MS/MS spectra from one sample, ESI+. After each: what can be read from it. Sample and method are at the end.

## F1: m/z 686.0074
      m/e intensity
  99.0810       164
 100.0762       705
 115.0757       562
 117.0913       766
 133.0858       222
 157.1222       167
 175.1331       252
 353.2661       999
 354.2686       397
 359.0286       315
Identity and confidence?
By mass alone: 117.0913 C6H13O2+, 115.0757 C6H11O2+, 100.0762 C5H10NO+, 99.0810 C6H11O+. Elutes at 2075 s.

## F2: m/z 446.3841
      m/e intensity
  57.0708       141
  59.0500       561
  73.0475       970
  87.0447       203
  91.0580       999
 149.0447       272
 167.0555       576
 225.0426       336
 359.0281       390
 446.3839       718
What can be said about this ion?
By mass alone: 87.0447 C4H7O2+, 59.0500 C3H7O+. Elutes at 2075 s.

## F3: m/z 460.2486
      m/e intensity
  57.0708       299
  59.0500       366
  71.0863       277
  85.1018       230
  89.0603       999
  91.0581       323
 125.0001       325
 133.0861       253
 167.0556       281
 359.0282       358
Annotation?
By mass alone: 89.0603 C4H9O2+, 85.1018 C6H13+, 71.0863 C5H11+. Commonly read as 89.0603 (polyethylene glycol unit), though other structures fit. Elutes at 2077 s.

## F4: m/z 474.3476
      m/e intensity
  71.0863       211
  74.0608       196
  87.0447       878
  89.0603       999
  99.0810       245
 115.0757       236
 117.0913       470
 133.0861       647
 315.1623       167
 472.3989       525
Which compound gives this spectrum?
By mass alone: 117.0913 C6H13O2+, 115.0757 C6H11O2+, 99.0810 C6H11O+, 89.0603 C4H9O2+, 87.0447 C4H7O2+, 74.0608 C3H8NO+, 71.0863 C5H11+. Commonly read as 89.0603 (polyethylene glycol unit), though other structures fit. Elutes at 2078 s.

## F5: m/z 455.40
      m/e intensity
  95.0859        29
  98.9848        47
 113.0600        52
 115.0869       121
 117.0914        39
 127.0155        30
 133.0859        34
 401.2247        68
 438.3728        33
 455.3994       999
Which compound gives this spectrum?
By mass alone: 117.0914 C6H13O2+, 115.0869 C5H11N2O+, 113.0600 C6H9O2+, 95.0859 C7H11+. Elutes at 2078 s.

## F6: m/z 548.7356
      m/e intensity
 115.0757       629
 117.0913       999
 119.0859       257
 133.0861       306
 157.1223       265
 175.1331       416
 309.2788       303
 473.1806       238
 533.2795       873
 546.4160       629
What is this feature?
By mass alone: 119.0859 C9H11+, 117.0913 C6H13O2+, 115.0757 C6H11O2+. Elutes at 2078 s.

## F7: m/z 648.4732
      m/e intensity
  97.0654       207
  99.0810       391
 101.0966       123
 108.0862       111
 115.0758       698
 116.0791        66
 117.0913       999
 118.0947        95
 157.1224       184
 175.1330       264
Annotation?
By mass alone: 117.0913 C6H13O2+, 115.0758 C6H11O2+, 101.0966 C6H13O+, 99.0810 C6H11O+, 97.0654 C6H9O+. Elutes at 2078 s.

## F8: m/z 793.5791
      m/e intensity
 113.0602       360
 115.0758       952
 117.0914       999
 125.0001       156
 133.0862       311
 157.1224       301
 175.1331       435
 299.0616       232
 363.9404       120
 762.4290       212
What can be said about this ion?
By mass alone: 117.0914 C6H13O2+, 115.0758 C6H11O2+, 113.0602 C6H9O2+. Elutes at 2079 s.

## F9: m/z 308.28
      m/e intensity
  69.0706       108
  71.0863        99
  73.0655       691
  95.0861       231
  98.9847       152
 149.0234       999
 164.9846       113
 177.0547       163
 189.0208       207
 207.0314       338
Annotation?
By mass alone: 95.0861 C7H11+, 73.0655 C4H9O+, 71.0863 C5H11+, 69.0706 C5H9+. Elutes at 2079 s.

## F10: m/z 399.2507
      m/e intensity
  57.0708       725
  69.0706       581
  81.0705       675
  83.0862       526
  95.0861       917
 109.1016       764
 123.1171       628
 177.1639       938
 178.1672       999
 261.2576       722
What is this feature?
By mass alone: 123.1171 C9H15+, 109.1016 C8H13+, 95.0861 C7H11+, 83.0862 C6H11+, 81.0705 C6H9+, 69.0706 C5H9+. Elutes at 2080 s.

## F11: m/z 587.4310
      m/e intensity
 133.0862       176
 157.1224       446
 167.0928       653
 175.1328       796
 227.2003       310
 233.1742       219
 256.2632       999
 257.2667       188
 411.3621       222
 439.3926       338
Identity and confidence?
Not annotated. Elutes at 2081 s.

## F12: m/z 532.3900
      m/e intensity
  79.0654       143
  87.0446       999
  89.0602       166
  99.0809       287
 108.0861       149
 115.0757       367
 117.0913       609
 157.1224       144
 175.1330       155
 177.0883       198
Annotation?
By mass alone: 117.0913 C6H13O2+, 115.0757 C6H11O2+, 99.0809 C6H11O+, 89.0602 C4H9O2+, 87.0446 C4H7O2+. Commonly read as 89.0602 (polyethylene glycol unit), though other structures fit. Elutes at 2081 s.

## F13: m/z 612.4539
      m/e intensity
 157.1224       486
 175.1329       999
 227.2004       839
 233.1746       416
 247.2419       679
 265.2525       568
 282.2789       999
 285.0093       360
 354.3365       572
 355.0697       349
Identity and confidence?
No confident match or formula. Elutes at 2082 s.

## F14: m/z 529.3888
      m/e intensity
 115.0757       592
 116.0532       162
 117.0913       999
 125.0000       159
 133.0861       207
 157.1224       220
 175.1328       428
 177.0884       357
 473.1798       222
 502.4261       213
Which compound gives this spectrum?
By mass alone: 117.0913 C6H13O2+, 115.0757 C6H11O2+. Elutes at 2082 s.

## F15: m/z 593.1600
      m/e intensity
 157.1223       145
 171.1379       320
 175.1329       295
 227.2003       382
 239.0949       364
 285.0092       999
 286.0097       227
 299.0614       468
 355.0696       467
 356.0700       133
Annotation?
Likely siloxane background ion. Elutes at 2083 s.

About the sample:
Organism: Theonella swinhoei
Acquired on: Q Exactive
Sample metadata: strain: yellow chemotype; material: whole sponge
Dataset: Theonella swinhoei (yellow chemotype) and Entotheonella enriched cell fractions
